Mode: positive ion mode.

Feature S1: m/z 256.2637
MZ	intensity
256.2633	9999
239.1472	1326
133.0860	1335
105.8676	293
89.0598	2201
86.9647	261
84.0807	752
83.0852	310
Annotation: Best ion formula, uncertain: C16H34NO+. tR 8.2 min.

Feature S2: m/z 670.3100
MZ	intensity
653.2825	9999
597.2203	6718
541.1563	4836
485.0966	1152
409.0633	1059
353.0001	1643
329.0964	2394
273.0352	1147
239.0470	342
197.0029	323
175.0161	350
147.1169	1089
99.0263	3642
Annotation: Losses from the precursor: NH3 to 653.2825. By mass alone: 147.1169 C11H15+. tR 8.4 min.

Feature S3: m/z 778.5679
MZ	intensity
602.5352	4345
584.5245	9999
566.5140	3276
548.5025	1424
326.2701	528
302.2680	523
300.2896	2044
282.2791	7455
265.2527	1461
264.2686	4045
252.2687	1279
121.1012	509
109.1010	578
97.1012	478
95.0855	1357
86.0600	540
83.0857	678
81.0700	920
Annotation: Losses from the precursor: C6H8O6 to 602.5352. By mass alone: 121.1012 C9H13+, 109.1010 C8H13+, 95.0855 C7H11+, 86.0600 C4H8NO+, 83.0857 C6H11+, 81.0700 C6H9+. tR 8.5 min.

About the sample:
Organism or sample type: Tunicata
Mass spectrometer: Q Exactive
Preparation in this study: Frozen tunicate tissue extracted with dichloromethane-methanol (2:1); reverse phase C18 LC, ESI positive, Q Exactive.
Sample metadata: material: tunicate tissue; method: C18 reverse phase, ESI positive, Q Exactive; extract: dichloromethane-methanol (2:1)
Dataset: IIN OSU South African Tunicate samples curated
